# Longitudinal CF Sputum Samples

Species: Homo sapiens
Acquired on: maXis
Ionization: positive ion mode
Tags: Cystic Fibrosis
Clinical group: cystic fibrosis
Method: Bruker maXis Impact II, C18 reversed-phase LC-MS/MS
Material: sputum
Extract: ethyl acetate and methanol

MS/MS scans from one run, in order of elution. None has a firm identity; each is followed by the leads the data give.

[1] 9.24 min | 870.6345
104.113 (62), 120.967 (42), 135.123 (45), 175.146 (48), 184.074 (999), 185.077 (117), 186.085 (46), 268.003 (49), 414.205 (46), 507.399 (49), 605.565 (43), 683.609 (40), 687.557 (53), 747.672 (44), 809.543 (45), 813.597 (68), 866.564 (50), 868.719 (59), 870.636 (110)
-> Tentatively the lipid PC 44:7 (C52H90NO8P, [M+H-H2O]+).
Fragment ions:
- 120.967 C2H2O4P+
- 184.074 C12H10NO+
- 870.636 C52H89NO7P+ (precursor)

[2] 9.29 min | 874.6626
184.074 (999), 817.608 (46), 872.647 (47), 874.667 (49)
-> Probably PC O-44:7, C52H92NO7P, as [M+H]+. A better scan would help confirm this.
Fragment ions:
- 184.074 C12H10NO+
- 817.608 C49H86O7P+ loss of C3H7N
- 874.667 C52H93NO7P+ (precursor)

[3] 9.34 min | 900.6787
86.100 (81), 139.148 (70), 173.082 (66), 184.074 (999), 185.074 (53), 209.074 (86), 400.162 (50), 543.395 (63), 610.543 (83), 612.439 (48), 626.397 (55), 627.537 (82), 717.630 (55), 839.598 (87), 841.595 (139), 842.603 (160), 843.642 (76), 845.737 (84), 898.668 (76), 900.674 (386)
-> Tentatively the lipid PC O-46:8 (C54H94NO7P, [M+H]+).
Fragment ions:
- 139.148 C10H19+
- 543.395 C34H56O3P+
- 612.439 C34H63NO6P+
- 842.603 C50H85NO7P+ loss of C4H10

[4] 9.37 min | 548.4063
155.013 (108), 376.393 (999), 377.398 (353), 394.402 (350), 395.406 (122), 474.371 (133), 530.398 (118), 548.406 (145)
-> Probably LPE O-24:2, C29H58NO6P, as [M+H]+.
Fragment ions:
- 376.393 C26H50N+
- 394.402 C26H52NO+
- 474.371 C26H53NO4P+ loss of C3H6O2
- 530.398 C29H57NO5P+ loss of H2O
- 548.406 C29H59NO6P+ (precursor)

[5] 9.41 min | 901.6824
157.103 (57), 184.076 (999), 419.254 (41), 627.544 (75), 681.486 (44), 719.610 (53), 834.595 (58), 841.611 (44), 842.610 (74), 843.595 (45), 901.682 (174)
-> Tentatively the lipid PC O-46:8 (C54H94NO7P, [M+H]+). The selected precursor is its M+1 isotope peak.

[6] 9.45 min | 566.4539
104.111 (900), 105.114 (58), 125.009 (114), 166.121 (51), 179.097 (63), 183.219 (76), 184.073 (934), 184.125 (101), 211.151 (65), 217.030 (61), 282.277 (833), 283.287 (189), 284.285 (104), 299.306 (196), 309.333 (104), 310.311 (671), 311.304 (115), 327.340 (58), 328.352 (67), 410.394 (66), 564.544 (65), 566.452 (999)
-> Probably LPC O-22:0, C30H64NO6P, as [M+H]+.
Fragment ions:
- 166.121 C10H16NO+
- 184.073 C5H15NO4P+
- 282.277 C18H36NO+
- 310.311 C20H40NO+
- 566.452 C30H65NO6P+ (precursor)

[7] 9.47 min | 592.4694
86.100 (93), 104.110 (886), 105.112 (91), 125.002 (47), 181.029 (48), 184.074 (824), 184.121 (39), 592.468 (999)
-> Composition C32H67NO6P+; not identified further. A better scan would help confirm this.

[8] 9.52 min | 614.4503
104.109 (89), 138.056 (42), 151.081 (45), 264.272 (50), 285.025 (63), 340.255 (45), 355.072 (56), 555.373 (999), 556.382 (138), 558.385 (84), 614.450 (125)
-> Tentatively the lipid LPC O-24:1 (C32H66NO6P, [M+Na]+). A better scan would help confirm this.
Fragment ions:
- 555.373 C29H57NaO6P+ loss of C3H9N
- 558.385 C28H58NNaO6P+ loss of C4H8
- 614.450 C32H66NNaO6P+ (precursor)

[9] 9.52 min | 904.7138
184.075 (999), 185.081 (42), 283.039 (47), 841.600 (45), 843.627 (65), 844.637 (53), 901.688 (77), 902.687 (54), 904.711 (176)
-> Likely formula C54H98NO7P ([M+H]+, ion C54H99NO7P+). Class: Glycerophospholipids.
Fragment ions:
- 184.075 C12H10NO+
- 904.711 C54H99NO7P+ (precursor)

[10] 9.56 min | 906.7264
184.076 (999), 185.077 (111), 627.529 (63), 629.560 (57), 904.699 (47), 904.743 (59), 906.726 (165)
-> Likely formula C54H100NO7P ([M+H]+, ion C54H101NO7P+). Class: Glycerophospholipids.
Fragment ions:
- 184.076 C12H10NO+
- 629.560 C38H78O4P+
- 906.726 C54H101NO7P+ (precursor)

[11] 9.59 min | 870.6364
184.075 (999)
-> Tentatively the lipid PC 44:7 (C52H90NO8P, [M+H-H2O]+). A better scan would help confirm this.
Fragment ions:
- 184.075 C12H10NO+

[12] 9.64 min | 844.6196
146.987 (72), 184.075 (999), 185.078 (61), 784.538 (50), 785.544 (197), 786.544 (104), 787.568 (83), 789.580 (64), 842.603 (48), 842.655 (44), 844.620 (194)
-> Tentative composition C48H88NNaO7P+.
Fragment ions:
- 184.075 C12H10NO+
- 785.544 C45H79NaO7P+ loss of C3H9N
- 786.544 C44H78NNaO7P+ loss of C4H10
- 844.620 C48H88NNaO7P+ (precursor)

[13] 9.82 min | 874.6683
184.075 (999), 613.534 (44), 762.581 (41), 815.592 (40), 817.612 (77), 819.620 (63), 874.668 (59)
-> Likely formula C52H92NO7P ([M+H]+, ion C52H93NO7P+). A better scan would help confirm this.
Fragment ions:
- 184.075 C12H10NO+
- 762.581 C45H81NO6P+
- 815.592 C49H84O7P+ loss of C3H9N
- 817.612 C49H86O7P+ loss of C3H7N
- 819.620 C49H88O7P+ loss of C3H5N
- 874.668 C52H93NO7P+ (precursor)

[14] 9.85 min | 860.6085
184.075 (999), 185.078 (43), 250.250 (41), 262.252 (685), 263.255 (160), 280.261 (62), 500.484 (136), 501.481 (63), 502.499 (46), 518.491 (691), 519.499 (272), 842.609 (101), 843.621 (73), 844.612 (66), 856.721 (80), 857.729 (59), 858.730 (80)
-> Formula: undetermined. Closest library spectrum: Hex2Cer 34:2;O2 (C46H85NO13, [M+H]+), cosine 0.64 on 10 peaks; too weak to name it.

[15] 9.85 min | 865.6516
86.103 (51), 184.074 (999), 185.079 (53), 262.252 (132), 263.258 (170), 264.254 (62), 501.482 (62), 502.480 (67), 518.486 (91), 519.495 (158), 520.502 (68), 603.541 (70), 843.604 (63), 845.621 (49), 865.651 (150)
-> Tentatively the lipid PC 42:5 (C50H90NO8P, [M+H]+). The selected precursor is its M+1 isotope peak.

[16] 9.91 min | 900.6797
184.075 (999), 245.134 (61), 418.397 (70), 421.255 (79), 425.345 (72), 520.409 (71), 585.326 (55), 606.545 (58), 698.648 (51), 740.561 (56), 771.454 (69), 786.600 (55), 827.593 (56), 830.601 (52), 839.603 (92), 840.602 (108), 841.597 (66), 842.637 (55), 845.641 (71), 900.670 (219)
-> Tentative composition C54H95NO7P+. A better scan would help confirm this.
Fragment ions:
- 184.075 C12H10NO+
- 245.134 C19H17+
- 520.409 C28H59NO5P+
- 606.545 C38H72NO4+
- 740.561 C42H79NO7P+
- 827.593 C50H84O7P+ loss of C4H11N
- 830.601 C49H85NO7P+ loss of C5H10
- 840.602 C51H85O7P+•
- 842.637 C51H89NO6P+ loss of C3H6O
- 845.641 C51H90O7P+ loss of C3H5N

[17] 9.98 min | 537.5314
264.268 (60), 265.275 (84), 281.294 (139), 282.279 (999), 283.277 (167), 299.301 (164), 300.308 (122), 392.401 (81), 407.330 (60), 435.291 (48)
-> [M+H]+ of C34H68N2O2; a weak lead is N-[2-(hexadecanoylamino)ethyl]hexadecanamide, CCCCCCCCCCCCCCCC(=O)NCCNC(=O)CCCCCCCCCCCCCCC or something close to it. Class: Fatty Acyls.
Ranked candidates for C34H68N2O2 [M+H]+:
- N-[2-(hexadecanoylamino)ethyl]hexadecanamide, CCCCCCCCCCCCCCCC(=O)NCCNC(=O)CCCCCCCCCCCCCCC (67%)
- not listed (33%)
Fragment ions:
- 264.268 C18H34N+
- 281.294 C18H37N2+
- 282.279 C18H36NO+

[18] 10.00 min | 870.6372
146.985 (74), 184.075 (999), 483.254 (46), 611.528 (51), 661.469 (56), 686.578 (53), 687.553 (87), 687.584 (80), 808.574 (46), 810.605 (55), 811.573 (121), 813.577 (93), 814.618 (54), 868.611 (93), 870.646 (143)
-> Tentative composition C52H89NO7P+. A better scan would help confirm this.
Fragment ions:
- 184.075 C12H10NO+
- 813.577 C49H82O7P+ loss of C3H7N

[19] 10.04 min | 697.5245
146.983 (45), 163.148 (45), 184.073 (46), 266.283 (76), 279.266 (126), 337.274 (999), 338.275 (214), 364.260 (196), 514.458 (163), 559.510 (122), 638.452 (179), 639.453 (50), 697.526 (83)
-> Tentative composition C37H75N2NaO6P+.
Fragment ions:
- 146.983 C4H4O4P+
- 163.148 C12H19+
- 266.283 C18H36N+
- 638.452 C34H66NNaO6P+ loss of C3H9N
- 697.526 C37H75N2NaO6P+ (precursor)
